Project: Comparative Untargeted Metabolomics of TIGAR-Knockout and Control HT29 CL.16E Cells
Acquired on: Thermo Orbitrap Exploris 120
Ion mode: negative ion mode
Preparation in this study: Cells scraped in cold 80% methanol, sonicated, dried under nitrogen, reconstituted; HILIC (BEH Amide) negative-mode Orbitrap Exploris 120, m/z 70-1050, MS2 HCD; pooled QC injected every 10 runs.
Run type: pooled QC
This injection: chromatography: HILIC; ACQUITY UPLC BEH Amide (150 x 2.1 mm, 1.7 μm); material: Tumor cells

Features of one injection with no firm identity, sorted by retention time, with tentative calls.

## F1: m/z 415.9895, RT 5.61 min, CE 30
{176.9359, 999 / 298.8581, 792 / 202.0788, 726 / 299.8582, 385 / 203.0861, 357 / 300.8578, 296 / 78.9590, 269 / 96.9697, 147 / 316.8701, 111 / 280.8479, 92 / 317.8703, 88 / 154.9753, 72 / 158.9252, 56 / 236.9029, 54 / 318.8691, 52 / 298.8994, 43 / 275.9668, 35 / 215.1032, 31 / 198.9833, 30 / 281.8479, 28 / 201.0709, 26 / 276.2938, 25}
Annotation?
Reads as inorganic or metal-containing ion. (p = 0.65)

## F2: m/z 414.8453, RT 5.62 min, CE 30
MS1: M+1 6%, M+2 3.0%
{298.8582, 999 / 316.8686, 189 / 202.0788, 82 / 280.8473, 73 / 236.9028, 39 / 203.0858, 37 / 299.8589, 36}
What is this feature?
Reads as inorganic or metal-containing ion. (p = 0.80)

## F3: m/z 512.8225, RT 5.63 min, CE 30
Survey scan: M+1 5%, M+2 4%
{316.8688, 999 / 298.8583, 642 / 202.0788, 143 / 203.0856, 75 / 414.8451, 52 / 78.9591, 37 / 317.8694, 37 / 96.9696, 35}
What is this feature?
Reads as inorganic or metal-containing ion. (p = 0.80)

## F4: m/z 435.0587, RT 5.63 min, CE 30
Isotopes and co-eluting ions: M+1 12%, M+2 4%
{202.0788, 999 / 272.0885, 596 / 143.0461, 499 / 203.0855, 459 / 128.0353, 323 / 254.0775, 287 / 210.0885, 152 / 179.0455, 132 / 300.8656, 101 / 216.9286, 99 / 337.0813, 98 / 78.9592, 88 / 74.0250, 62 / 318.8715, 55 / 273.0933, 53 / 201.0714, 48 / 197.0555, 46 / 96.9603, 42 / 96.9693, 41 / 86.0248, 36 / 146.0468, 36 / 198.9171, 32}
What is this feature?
Not annotated.

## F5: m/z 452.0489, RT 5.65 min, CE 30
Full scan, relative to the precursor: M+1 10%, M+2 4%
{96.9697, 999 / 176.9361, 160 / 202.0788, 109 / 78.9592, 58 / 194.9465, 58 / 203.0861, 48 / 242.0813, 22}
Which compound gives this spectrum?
Reads as inorganic or metal-containing ion. (p = 0.80)

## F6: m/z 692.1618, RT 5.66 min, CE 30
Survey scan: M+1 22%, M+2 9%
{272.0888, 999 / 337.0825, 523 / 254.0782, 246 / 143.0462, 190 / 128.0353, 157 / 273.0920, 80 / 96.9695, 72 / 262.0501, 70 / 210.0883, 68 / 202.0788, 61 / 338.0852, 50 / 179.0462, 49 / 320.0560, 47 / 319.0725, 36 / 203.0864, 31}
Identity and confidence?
No confident match or formula.

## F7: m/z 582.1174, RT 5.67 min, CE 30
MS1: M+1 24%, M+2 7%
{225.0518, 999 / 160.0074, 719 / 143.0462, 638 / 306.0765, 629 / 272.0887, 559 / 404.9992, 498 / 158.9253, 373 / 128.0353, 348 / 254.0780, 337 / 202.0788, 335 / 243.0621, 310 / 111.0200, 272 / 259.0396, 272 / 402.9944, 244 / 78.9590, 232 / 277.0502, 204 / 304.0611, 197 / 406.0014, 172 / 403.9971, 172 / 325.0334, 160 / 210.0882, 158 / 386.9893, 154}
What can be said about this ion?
Not annotated.

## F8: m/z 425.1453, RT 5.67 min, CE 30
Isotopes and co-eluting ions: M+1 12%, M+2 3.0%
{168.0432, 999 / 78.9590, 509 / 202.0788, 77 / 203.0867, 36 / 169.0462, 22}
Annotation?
Formula candidates: C12H31N2O10P2- (100% of fragment height).

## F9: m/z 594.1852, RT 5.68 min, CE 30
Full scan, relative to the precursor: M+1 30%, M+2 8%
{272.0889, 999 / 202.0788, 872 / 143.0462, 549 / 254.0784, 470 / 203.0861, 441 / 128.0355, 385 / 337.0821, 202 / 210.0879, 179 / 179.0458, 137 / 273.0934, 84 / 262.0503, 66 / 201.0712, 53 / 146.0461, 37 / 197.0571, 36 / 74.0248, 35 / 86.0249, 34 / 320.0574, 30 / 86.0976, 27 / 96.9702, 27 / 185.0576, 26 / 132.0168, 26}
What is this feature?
No annotation.

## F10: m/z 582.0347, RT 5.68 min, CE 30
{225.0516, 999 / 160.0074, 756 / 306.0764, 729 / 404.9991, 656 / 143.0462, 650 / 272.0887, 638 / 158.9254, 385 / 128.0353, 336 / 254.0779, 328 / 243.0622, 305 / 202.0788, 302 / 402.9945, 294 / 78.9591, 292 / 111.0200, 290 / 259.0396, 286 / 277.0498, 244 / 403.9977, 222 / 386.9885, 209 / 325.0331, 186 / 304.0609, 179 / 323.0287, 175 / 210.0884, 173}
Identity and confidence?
No annotation. The spectrum may be mixed.

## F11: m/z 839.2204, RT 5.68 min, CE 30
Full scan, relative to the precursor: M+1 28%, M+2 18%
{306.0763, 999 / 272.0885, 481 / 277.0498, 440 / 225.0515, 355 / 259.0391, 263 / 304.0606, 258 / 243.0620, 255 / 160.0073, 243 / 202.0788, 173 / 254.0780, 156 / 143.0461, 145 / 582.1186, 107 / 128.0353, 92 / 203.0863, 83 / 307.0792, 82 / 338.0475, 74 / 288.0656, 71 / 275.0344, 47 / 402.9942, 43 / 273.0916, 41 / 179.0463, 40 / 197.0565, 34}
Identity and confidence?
Unknown.

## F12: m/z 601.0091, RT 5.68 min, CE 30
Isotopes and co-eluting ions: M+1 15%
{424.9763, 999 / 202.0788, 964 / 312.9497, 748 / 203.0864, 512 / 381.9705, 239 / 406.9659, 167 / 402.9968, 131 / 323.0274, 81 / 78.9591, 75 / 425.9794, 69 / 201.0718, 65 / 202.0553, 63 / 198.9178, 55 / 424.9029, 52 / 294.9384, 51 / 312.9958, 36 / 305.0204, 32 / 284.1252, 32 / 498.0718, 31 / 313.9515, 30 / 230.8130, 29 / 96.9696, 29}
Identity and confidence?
Likely Uridine 5'-diphosphoglucuronic acid, O=C(O)C1OC(OP(=O)(O)OP(=O)(O)OCC2OC(n3ccc(=O)[nH]c3=O)C(O)C2O)C(O)C(O)C1O or a close isomer (C15H22N2O18P2, [M+Na-2H]-). Likely class: Pyrimidine nucleotides. This ion alone may not settle the call. (p = 0.84).
Assigned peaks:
  m/z 381.9705 C8H11NNaO11P2-
  m/z 78.9591 O3P-

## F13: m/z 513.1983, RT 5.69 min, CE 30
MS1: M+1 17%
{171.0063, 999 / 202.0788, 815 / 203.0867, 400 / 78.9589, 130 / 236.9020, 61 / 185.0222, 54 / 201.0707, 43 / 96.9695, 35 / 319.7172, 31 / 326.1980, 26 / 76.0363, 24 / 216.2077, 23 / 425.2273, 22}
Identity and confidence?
Best ion formula, uncertain: C16H39N2O12P2-. (p = 0.80).
Assigned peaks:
  m/z 185.0222 C4H10O6P-
  m/z 171.0063 C3H8O6P-
  m/z 78.9589 O3P-

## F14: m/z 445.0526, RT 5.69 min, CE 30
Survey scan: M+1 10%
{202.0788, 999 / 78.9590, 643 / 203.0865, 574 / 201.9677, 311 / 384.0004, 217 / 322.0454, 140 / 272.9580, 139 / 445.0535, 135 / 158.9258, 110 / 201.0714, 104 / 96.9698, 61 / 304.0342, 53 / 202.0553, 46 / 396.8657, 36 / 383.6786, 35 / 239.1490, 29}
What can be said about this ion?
Tentatively Cdp-ethanolamine, NCCOP(=O)(O)OP(=O)(O)OCC1OC(n2ccc(N)nc2=O)C(O)C1O or a related isomer (C11H20N4O11P2, [M-H]-). Likely class: Pyrimidine nucleotides. (p = 0.63).
Structure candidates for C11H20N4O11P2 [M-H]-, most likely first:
  0.32 Cdp-ethanolamine, NCCOP(=O)(O)OP(=O)(O)OCC1OC(n2ccc(N)nc2=O)C(O)C1O
  0.68 none of these
Assigned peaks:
  m/z 445.0535 C11H19N4O11P2- precursor
  m/z 384.0004 C9H12N3O10P2- loss of C2H7NO
  m/z 304.0342 C9H11N3O7P- loss of C2H8NO4P
  m/z 272.9580 C5H7O9P2- loss of C6H12N4O2
  m/z 201.9677 C2H6NO6P2-
  m/z 96.9698 H2O4P-
  m/z 78.9590 O3P-

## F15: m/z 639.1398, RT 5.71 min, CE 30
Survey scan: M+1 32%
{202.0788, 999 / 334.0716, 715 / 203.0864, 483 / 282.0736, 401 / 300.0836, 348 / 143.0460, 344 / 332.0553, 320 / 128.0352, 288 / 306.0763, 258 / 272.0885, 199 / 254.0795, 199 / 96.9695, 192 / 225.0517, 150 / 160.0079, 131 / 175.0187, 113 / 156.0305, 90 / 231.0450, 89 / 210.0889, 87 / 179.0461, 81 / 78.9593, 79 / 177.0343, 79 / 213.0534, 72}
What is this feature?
Unassigned.

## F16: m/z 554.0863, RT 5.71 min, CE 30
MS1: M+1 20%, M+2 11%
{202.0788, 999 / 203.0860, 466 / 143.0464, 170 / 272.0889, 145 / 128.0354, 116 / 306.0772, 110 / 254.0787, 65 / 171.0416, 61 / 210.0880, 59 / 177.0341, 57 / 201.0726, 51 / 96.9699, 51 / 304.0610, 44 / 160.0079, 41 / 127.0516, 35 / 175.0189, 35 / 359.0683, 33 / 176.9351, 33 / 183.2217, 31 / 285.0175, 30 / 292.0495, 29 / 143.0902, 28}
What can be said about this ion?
Unassigned.

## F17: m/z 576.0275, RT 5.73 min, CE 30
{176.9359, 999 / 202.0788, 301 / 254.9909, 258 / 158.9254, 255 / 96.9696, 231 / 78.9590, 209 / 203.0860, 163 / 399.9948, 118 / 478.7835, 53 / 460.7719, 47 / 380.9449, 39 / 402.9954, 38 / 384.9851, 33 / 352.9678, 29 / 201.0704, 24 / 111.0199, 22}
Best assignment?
Reads as inorganic or metal-containing ion. (p = 0.80)

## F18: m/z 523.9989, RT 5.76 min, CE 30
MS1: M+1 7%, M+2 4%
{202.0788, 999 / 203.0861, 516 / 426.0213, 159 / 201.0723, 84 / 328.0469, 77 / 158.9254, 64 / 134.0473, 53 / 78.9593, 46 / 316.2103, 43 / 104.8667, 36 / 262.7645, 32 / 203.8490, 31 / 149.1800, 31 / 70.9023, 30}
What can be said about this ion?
Mass differences fit H3PO4 to 426.0213.

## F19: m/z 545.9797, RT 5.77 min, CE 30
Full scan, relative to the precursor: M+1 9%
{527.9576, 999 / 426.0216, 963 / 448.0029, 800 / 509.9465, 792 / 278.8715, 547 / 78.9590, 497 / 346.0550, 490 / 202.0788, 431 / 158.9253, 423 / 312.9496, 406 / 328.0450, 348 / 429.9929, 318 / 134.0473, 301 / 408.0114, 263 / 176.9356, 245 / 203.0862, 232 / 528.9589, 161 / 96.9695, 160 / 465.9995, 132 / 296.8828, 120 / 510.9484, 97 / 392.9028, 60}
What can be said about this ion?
Mass differences fit H3PO4 to 448.0029.

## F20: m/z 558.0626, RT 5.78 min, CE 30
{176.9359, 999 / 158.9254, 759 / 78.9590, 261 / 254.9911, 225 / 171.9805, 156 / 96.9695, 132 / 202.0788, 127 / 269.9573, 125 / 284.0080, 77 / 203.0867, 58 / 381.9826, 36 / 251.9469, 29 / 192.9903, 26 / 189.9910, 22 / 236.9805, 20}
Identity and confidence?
Best ion formula, uncertain: C15H22N5O14P2-. Some main peaks are unassigned, so the spectrum may be mixed.

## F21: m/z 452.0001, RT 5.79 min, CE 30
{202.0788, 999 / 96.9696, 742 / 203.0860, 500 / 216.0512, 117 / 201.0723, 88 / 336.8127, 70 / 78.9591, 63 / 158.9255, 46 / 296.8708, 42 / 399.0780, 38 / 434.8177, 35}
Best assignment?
Formula candidates: C14H15ClN3O8S2- (76% of fragment height).

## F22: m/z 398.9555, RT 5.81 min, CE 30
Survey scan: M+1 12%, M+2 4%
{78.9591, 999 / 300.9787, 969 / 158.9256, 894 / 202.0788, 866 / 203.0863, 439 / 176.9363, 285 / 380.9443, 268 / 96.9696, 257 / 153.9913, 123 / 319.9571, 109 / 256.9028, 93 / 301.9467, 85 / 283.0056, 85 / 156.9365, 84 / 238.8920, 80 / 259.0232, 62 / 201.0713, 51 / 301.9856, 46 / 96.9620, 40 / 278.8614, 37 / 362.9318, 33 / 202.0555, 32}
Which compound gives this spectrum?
Reads as inorganic or metal-containing ion. (p = 0.65)
